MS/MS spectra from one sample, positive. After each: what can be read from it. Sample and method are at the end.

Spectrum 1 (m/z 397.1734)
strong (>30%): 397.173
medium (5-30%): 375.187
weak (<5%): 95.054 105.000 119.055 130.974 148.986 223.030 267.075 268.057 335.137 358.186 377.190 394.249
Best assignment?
Tentative composition C20H26N2NaO5+. This scan alone may not settle the call. tR 4.6 min.

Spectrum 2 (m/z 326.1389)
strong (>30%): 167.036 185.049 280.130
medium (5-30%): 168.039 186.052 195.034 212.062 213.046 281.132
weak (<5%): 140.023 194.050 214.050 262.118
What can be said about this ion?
C19H20NO4+; most likely C19H19NO4 as [M+H]+. No structure assigned. tR 4.7 min.

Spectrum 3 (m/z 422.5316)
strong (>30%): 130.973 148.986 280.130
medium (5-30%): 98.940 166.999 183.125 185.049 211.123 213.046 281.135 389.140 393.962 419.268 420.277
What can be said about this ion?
Likely inorganic or metal-containing ion. tR 4.7 min.

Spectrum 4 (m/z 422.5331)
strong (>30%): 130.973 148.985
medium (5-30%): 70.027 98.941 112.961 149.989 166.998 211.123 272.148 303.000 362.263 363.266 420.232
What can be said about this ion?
Likely inorganic or metal-containing ion. tR 5.4 min.

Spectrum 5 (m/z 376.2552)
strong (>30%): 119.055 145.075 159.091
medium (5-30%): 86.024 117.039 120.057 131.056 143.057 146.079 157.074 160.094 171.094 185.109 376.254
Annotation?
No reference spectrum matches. No confident formula. Small ions: 159.091 C10H11N2+, 86.024 C3H4NO2+. Often a marker: 159.091 (tryptophan immonium); isomers are possible. tR 5.7 min.

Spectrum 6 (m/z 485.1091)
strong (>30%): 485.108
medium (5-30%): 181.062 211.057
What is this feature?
Likely siloxane background ion. This scan alone may not settle the call. tR 5.8 min.

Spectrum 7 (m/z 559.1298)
strong (>30%): 559.129 [precursor]
medium (5-30%): 263.123 301.045 357.060 360.183 [C21H22N5O+]
weak (<5%): 223.045 224.048 225.023 225.044 227.020 283.035 286.994 299.050 355.061
What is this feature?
Tentative composition C26H25ClN6NaO3S+. This scan alone may not settle the call. tR 6.2 min.
Candidates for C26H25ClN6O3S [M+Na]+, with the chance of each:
  N#CCCN(C1CCCC1)S(=O)(=O)c1ccc(Nc2ncc3c(n2)-c2ccc(Cl)cc2NC(=O)C3)cc1 0.08
  [C-]#[N+]CCN(C1CCCC1)S(=O)(=O)c1ccc(Nc2ncc3c(n2)-c2ccc(Cl)cc2NC(=O)C3)cc1 0.03
  other 0.89

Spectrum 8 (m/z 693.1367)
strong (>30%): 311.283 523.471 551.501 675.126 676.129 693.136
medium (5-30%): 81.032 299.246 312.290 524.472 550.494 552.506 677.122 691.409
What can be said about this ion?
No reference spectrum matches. No confident formula. Precursor loses H2O to 675.126. tR 6.4 min.

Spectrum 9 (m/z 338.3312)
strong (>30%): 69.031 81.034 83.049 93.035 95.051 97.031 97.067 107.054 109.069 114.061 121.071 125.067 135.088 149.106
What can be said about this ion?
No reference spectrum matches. No confident formula. Small ions: 83.049 C5H7O+. tR 6.8 min.

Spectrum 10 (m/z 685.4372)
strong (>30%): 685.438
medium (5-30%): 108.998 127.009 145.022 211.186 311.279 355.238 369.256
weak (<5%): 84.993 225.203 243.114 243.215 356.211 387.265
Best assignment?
Tentative composition C37H67O7P2+. This scan alone may not settle the call. tR 7.0 min.

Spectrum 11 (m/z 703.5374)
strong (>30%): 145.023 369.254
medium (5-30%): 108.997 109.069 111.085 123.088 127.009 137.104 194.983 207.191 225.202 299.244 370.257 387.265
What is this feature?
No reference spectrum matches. No confident formula. tR 7.1 min.

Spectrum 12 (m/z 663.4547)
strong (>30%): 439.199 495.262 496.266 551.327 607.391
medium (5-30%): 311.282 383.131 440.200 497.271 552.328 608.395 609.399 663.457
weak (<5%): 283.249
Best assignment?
The ion is C42H64O4P+. This scan alone may not settle the call. tR 7.3 min.

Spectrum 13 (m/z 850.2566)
strong (>30%): 299.048 355.060 356.060 [C11H16O13+•] 359.019 371.092 [C23H15O5+]
medium (5-30%): 223.045 [C7H11O8+] 284.996 [C6H7NO12+•] 300.051 357.057 360.022 372.092 [C15H18NO10+] 429.081 [C21H17O10+] 430.081 [C13H20NO15+] 445.112 [C22H21O10+]
What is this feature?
Tentative composition C42H44NO18+. Another ion of the same compound would help confirm this. tR 7.6 min.

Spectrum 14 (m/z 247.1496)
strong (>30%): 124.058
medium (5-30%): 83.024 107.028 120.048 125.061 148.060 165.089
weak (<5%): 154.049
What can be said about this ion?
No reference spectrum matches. No confident formula. tR 7.6 min.

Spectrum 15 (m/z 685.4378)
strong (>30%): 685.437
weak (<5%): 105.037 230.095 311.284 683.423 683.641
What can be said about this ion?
The ion is C42H63NaO4P+. Another ion of the same compound would help confirm this. tR 8.2 min.

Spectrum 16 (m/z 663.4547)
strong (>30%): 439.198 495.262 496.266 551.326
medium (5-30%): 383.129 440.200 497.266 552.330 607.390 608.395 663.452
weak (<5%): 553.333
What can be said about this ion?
The ion is C42H64O4P+. This scan alone may not settle the call. tR 8.4 min.

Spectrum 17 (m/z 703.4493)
strong (>30%): 495.261 551.328 [C34H48O4P+] 607.392 [C38H56O4P+ (loss of C4H9NaO)] 663.453
medium (5-30%): 226.931 439.198 496.270 [C28H42NaO4P+•] 552.330 608.395 701.409
weak (<5%): 158.939 194.982 [C6H5NaO4P+] 383.129 703.455
Identity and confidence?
Tentative composition C42H65NaO5P+. tR 8.5 min.

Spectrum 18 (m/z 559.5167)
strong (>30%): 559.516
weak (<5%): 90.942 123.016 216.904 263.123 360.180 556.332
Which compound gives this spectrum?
Likely inorganic or metal-containing ion. This scan alone may not settle the call. tR 8.6 min.

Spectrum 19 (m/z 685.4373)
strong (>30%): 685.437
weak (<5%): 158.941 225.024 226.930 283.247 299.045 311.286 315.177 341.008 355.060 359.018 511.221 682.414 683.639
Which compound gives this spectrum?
Tentative composition C42H63NaO4P+. Another ion of the same compound would help confirm this. tR 8.8 min.

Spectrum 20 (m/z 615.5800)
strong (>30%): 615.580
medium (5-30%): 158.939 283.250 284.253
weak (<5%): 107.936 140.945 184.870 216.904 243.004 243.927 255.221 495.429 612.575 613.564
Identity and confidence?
Likely inorganic or metal-containing ion. This scan alone may not settle the call. tR 9.0 min.

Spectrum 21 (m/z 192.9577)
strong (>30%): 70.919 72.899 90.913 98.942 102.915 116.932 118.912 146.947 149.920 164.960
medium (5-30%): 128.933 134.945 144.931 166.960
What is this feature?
Likely inorganic or metal-containing ion. tR 9.5 min.

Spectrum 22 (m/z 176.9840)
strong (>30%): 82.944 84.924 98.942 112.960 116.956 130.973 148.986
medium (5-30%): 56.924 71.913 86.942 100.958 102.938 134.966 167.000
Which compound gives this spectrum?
Likely inorganic or metal-containing ion. tR 9.5 min.

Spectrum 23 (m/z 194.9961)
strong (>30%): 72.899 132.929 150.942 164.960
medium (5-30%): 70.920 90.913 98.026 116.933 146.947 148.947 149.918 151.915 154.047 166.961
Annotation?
Likely inorganic or metal-containing ion. tR 9.5 min.

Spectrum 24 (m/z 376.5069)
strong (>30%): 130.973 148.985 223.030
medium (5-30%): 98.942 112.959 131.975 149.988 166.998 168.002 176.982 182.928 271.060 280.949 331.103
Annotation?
Likely inorganic or metal-containing ion. This scan alone may not settle the call. tR 9.5 min.

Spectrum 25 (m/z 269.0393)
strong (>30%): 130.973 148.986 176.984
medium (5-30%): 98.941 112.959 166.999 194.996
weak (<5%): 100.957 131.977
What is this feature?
Likely inorganic or metal-containing ion. tR 9.6 min.

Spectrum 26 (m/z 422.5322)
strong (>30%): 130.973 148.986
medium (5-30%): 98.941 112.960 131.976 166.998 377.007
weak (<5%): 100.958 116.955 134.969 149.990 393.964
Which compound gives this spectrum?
Likely inorganic or metal-containing ion. tR 9.6 min.

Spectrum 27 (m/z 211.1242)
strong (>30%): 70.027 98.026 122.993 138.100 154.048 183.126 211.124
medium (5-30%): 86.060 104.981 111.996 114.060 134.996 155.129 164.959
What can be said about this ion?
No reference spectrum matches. No confident formula. tR 9.8 min.

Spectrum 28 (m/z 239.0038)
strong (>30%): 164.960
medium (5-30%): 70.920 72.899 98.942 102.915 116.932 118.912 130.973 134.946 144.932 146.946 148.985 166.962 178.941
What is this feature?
Likely inorganic or metal-containing ion. tR 9.9 min.

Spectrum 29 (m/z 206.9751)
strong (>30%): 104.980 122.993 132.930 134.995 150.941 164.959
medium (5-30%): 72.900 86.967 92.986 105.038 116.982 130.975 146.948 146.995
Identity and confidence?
Likely inorganic or metal-containing ion. tR 10.0 min.

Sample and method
Study organism: Skin microbe isolates
MS platform: impact HD
Study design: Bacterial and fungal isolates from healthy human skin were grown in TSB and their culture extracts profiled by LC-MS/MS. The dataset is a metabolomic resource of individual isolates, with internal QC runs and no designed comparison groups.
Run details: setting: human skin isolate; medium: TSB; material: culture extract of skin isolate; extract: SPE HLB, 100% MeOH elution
Dataset: Human Skin Microbiome Isolates
